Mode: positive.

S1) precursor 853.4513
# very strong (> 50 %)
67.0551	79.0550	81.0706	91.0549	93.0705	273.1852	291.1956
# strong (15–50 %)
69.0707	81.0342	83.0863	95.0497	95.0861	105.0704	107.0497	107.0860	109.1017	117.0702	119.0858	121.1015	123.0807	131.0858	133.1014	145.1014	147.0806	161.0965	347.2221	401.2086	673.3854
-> Low-mass fragments fit 145.1014 C11H13+, 133.1014 C10H13+, 131.0858 C10H11+, 123.0807 C8H11O+, 121.1015 C9H13+, 119.0858 C9H11+, 117.0702 C9H9+, 109.1017 C8H13+, 107.0860 C8H11+, 107.0497 C7H7O+, 105.0704 C8H9+, 95.0861 C7H11+, 95.0497 C6H7O+, 93.0705 C7H9+, 91.0549 C7H7+, 81.0342 C5H5O+. Possible markers: 91.0549 (benzyl or tropylium). No confident formula. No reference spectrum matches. CE 27.5.

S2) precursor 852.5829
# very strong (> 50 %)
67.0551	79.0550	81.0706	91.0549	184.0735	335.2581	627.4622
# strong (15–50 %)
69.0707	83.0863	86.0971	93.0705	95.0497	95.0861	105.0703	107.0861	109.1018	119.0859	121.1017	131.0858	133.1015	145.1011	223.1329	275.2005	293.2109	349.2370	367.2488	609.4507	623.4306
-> Low-mass fragments fit 145.1011 C11H13+, 133.1015 C10H13+, 131.0858 C10H11+, 121.1017 C9H13+, 119.0859 C9H11+, 109.1018 C8H13+, 107.0861 C8H11+, 105.0703 C8H9+, 95.0861 C7H11+, 95.0497 C6H7O+, 93.0705 C7H9+, 91.0549 C7H7+, 86.0971 C5H12N+, 81.0706 C6H9+. Possible markers: 91.0549 (benzyl or tropylium). No confident formula. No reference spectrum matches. CE 27.5.

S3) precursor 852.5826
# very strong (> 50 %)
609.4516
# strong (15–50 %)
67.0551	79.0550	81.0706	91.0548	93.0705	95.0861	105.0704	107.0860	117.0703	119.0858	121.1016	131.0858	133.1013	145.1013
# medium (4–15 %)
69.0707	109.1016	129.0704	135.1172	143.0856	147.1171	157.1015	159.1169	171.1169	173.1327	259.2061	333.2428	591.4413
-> Low-mass fragments fit 173.1327 C13H17+, 171.1169 C13H15+, 159.1169 C12H15+, 157.1015 C12H13+, 147.1171 C11H15+, 145.1013 C11H13+, 143.0856 C11H11+, 135.1172 C10H15+, 133.1013 C10H13+, 131.0858 C10H11+, 129.0704 C10H9+, 121.1016 C9H13+, 119.0858 C9H11+, 117.0703 C9H9+, 109.1016 C8H13+, 107.0860 C8H11+, 105.0704 C8H9+, 95.0861 C7H11+, 93.0705 C7H9+, 91.0548 C7H7+, 81.0706 C6H9+. Possible markers: 91.0548 (benzyl or tropylium). No confident formula. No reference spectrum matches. CE 27.5.

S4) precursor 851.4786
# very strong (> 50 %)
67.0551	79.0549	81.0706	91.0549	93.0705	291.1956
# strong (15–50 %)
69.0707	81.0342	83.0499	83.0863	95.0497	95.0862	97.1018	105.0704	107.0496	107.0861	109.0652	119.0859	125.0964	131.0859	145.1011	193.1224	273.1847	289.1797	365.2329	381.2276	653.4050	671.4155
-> Ion C45H71O15+, likely [M+H]+ of C45H70O15; structure open. CE 27.5.
Peaks:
  671.4155 C39H59O9+ (C6H12O6 lost)
  653.4050 C39H57O8+ (C6H14O7 lost)
  381.2276 C21H33O6+
  365.2329 C21H33O5+
  291.1956 C18H27O3+
  289.1797 C18H25O3+
  273.1847 C18H25O2+
  193.1224 C12H17O2+
  145.1011 C11H13+
  131.0859 C10H11+
  125.0964 C8H13O+
  119.0859 C9H11+
  109.0652 C7H9O+
  107.0861 C8H11+
  107.0496 C7H7O+
  105.0704 C8H9+
  97.1018 C7H13+
  95.0862 C7H11+
  95.0497 C6H7O+
  93.0705 C7H9+
  91.0549 C7H7+
  83.0863 C6H11+
  83.0499 C5H7O+
  81.0706 C6H9+
  81.0342 C5H5O+
  79.0549 C6H7+
  69.0707 C5H9+
  67.0551 C5H7+

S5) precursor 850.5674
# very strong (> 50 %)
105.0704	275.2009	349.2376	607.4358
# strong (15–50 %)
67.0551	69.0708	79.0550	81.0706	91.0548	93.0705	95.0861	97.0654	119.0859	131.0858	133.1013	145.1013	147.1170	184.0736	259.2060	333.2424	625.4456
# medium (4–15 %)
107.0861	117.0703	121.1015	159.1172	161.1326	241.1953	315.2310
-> Low-mass fragments fit 161.1326 C12H17+, 159.1172 C12H15+, 147.1170 C11H15+, 145.1013 C11H13+, 133.1013 C10H13+, 131.0858 C10H11+, 121.1015 C9H13+, 119.0859 C9H11+, 117.0703 C9H9+, 107.0861 C8H11+, 105.0704 C8H9+, 97.0654 C6H9O+, 95.0861 C7H11+, 93.0705 C7H9+, 91.0548 C7H7+, 81.0706 C6H9+. Possible markers: 91.0548 (benzyl or tropylium). No confident formula. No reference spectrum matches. CE 27.5.

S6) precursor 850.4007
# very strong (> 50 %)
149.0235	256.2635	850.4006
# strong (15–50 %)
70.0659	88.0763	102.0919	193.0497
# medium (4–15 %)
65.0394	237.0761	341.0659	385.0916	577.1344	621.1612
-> Low-mass fragments fit 102.0919 C5H12NO+, 88.0763 C4H10NO+. No confident formula. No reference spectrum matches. CE 27.5.

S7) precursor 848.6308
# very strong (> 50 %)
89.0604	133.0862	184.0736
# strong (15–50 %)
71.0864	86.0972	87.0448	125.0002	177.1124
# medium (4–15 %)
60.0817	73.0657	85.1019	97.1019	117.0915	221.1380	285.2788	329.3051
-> Low-mass fragments fit 133.0862 C6H13O3+, 117.0915 C6H13O2+, 89.0604 C4H9O2+, 87.0448 C4H7O2+, 86.0972 C5H12N+, 85.1019 C6H13+. Possible markers: 133.0862 (polyethylene glycol unit), 89.0604 (polyethylene glycol unit). No confident formula. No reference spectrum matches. CE 27.5.

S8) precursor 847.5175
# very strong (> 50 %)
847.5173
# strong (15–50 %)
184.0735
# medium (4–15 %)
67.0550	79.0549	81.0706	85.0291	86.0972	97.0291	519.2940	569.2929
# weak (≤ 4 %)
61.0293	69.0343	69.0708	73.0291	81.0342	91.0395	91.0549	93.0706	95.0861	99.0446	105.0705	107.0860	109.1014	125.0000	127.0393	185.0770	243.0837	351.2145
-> Low-mass fragments fit 127.0393 C6H7O3+, 109.1014 C8H13+, 107.0860 C8H11+, 105.0705 C8H9+, 99.0446 C5H7O2+, 97.0291 C5H5O2+, 95.0861 C7H11+, 93.0706 C7H9+, 91.0549 C7H7+, 91.0395 C3H7O3+, 86.0972 C5H12N+, 85.0291 C4H5O2+, 81.0706 C6H9+, 81.0342 C5H5O+, 79.0549 C6H7+. No confident formula. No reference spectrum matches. CE 27.5.

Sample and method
Source given for the study: Begonia cucullata
Instrument: Q Exactive
Data set: Reference metabolome of Begonia cucullata, several tissues, redundant spectra removed
